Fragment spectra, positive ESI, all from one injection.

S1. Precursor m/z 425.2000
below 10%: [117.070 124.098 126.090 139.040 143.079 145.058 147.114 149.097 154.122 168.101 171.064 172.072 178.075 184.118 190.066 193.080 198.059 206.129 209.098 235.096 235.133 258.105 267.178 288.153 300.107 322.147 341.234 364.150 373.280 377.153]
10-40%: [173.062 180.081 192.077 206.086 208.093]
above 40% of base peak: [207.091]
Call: Fragments with one fitting formula: 149.097 C10H13O+, 117.070 C9H9+. Formula: undetermined. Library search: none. RT = 7.0 min

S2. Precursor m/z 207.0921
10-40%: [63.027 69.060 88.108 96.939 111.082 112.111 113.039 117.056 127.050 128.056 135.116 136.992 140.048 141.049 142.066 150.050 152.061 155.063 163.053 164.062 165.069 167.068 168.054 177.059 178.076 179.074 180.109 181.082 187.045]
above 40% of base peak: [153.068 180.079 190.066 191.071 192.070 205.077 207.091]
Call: The ion is C14H11N2+. RT = 7.1 min

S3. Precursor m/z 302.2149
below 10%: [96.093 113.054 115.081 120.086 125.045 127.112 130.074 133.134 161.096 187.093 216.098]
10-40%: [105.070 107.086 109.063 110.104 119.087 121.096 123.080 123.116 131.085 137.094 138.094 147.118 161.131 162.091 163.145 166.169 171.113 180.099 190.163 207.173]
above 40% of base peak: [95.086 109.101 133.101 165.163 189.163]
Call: Fragments with one fitting formula: 165.163 C12H21+, 133.134 C6H17N2O+, 127.112 C8H15O+, 123.116 C9H15+, 121.096 C4H13N2O2+, 109.101 C8H13+, 95.086 C7H11+. Formula candidates: C16H32NO2S+ 0.15. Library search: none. RT = 7.3 min

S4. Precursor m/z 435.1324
below 10%: [135.119 138.049 140.049 147.115 153.069 154.073 159.116 161.131 163.052 [C7H12ClO2+] 165.126 166.081 167.073 179.080 181.085 185.129 191.072 191.152 192.067 201.040 [C9H5N4O2+] 203.060 205.074 211.151 229.157 236.097 239.191 241.165 255.207 269.164 433.251]
10-40%: [178.078 [C14H10+•] 180.080 [C13H10N+] 206.083 [C14H10N2+•] 208.092 235.096]
above 40% of base peak: [190.063 [C8H13ClNO2+] 207.090]
Call: C22H20ClN6O2+; most likely C22H19ClN6O2 as [M+H]+. No structure assigned. (p = 0.80). RT = 7.4 min

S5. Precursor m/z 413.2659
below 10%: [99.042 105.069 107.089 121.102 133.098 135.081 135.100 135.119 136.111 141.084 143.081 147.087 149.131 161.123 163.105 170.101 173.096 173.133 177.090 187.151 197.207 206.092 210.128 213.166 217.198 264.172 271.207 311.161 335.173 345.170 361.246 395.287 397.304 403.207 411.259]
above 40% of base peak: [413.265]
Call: Ion formula probably C24H38NaO4+. RT = 7.5 min

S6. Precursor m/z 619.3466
below 10%: [180.101 [C10H14NO2+] 203.087 283.177 313.149 317.170 328.169]
10-40%: [148.073 [C7H11NNaO+] 316.169 327.167 619.345 [C33H48N4NaO6+ (precursor)]]
above 40% of base peak: [202.083 315.167]
Call: [M+Na]+ of C33H48N4O6, probably Stercobilinogen, CCC1C(=O)NC(Cc2[nH]c(Cc3[nH]c(CC4NC(=O)C(C)C4CC)c(C)c3CCC(=O)O)c(CCC(=O)O)c2C)C1C. (p = 0.76). RT = 7.5 min.
Chance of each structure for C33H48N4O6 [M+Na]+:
Stercobilinogen, CCC1C(=O)NC(Cc2[nH]c(Cc3[nH]c(CC4NC(=O)C(C)C4CC)c(C)c3CCC(=O)O)c(CCC(=O)O)c2C)C1C (0.76)
not listed (0.24)

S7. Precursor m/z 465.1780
below 10%: [147.111 161.106 171.067 173.063 178.070 181.085 190.064 193.084 201.080 205.074 [C8H14ClN2O2+] 235.095 [C8H16ClN4O2+] 242.109 254.108 256.122 257.131 258.099 258.135 268.125 269.132 283.144 296.153 298.129 341.174 370.160 377.154 [C22H22ClN4+ loss of C2H4N2O2] 385.175 386.184]
10-40%: [180.080 [C13H10N+] 192.081 [C14H10N+] 206.080 [C6H13ClN5O+] 208.094 270.139 271.145 282.139 297.160]
above 40% of base peak: [207.091]
Call: [M+H]+ of C24H25ClN6O2, probably CCCCc1nc(Cl)c(COC(C)=O)n1Cc1ccc(-c2ccccc2-c2nn[nH]n2)cc1. (p = 0.79). RT = 7.7 min.
Chance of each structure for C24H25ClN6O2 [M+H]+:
CCCCc1nc(Cl)c(COC(C)=O)n1Cc1ccc(-c2ccccc2-c2nn[nH]n2)cc1 (0.79)
not listed (0.21)

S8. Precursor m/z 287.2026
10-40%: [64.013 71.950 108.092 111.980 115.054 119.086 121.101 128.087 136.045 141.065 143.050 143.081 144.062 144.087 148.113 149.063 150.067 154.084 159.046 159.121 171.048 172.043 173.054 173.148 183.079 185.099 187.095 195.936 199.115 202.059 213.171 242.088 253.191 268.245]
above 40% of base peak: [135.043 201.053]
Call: Ion formula probably C19H27O2+. This scan alone may not settle the call. Some main peaks are unassigned, so the spectrum may be mixed. RT = 7.7 min

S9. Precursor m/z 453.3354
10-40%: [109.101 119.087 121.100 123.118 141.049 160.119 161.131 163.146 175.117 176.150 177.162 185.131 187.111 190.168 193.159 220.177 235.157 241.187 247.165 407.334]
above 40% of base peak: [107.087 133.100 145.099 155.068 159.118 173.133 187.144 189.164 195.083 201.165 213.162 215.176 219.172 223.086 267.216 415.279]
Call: Fragments with one fitting formula: 173.133 C13H17+, 123.118 C9H15+, 109.101 C8H13+. Formula: undetermined. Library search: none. RT = 7.8 min

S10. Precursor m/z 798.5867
below 10%: [145.100 149.133 245.151 310.260 327.266 338.252 375.286 393.289 401.245 408.307 409.314 410.187 410.257 411.264 605.394 605.906]
10-40%: [309.258 [C23H33+] 337.251 [C24H33O+] 356.266 374.275 392.287 409.172 [C20H27NO8+•]]
above 40% of base peak: [355.262 [C24H35O2+] 373.273 [C24H37O3+] 391.284 [C24H39O4+] 413.265 [C26H37O4+]]
Call: Ion formula probably C48H80NO8+. This ion alone may not settle the call. (p = 0.79). RT = 7.9 min

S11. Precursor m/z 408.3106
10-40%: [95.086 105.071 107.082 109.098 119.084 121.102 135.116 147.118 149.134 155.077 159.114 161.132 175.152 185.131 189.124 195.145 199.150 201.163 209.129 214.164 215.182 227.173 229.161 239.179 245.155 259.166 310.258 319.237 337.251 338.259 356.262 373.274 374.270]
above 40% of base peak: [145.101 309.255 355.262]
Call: [M+NH4]+ of C24H38O4; best candidate, uncertain: 12-Ketolithocholic acid, CC(CCC(=O)O)C1CCC2C3CCC4CC(O)CCC4(C)C3CC(=O)C12C. RT = 7.9 min

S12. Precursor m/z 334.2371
below 10%: [49.937 86.099 106.074 107.049 [C7H7O+] 107.084 111.044 [C6H7O2+] 112.075 [C6H10NO+] 117.068 120.077 128.064 137.068 138.139 140.109 146.100 147.944 149.057 150.075 154.121 [C9H16NO+ loss of C11H16O2] 155.089 163.076 [C10H11O2+ loss of C10H21NO] 165.071 167.799 176.058 191.069 [C11H11O3+ loss of C9H21N] 224.206 233.156 243.079 248.141 [C15H20O3+•] 249.147 [C15H21O3+ loss of C5H11N] 250.964 252.114 292.168 297.220 311.224]
10-40%: [123.044 [C7H7O2+]]
above 40% of base peak: [334.236 [C20H32NO3+ (precursor)]]
Call: Ion formula probably C20H32NO3+. (p = 0.88). RT = 8.0 min

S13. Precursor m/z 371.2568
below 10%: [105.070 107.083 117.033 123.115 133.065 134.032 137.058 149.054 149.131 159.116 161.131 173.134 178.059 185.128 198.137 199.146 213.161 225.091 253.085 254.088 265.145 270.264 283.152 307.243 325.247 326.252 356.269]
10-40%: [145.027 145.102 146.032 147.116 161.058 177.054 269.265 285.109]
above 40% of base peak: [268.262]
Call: The ion is C24H35O3+. This scan alone may not settle the call. Some main peaks are unassigned, so the spectrum may be mixed. RT = 8.1 min

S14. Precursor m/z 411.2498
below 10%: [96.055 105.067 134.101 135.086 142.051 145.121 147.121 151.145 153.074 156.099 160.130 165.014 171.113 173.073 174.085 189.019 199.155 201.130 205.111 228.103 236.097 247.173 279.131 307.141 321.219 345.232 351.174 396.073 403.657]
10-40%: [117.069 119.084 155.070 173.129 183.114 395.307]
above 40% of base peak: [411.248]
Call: Ion formula probably C24H36NaO4+. This scan alone may not settle the call. RT = 8.1 min

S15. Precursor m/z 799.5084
below 10%: [102.053 111.044 [C6H7O2+] 120.081 121.043 135.083 146.083 162.106 167.091 [C6H15O5+] 173.046 173.078 [C6H14NaO4+] 179.107 [C11H15O2+] 183.073 235.163 239.072 245.124 324.061 347.129 [C22H19O4+] 360.258 363.381 365.187 372.658 373.772 389.269 [C24H37O4+] 390.276 391.295 [C26H40NaO+] 404.175 414.268 429.254 533.737 711.328 797.323]
10-40%: [155.069 [C8H11O3+] 159.091 412.249]
above 40% of base peak: [411.248 [C24H36NaO4+] 413.263 [C24H38NaO4+]]
Call: Ion formula probably C48H72NaO8+. (p = 0.80). RT = 8.1 min

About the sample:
Listed for the study as a whole: Homo sapiens, Rattus norvegicus
Acquired on: maXis
Preparation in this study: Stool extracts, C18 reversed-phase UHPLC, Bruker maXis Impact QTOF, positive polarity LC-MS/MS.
Sample: method: C18 RP-UHPLC, positive mode, Bruker maXis Impact; material: stool
Title: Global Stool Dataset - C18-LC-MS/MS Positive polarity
Tags: Stool
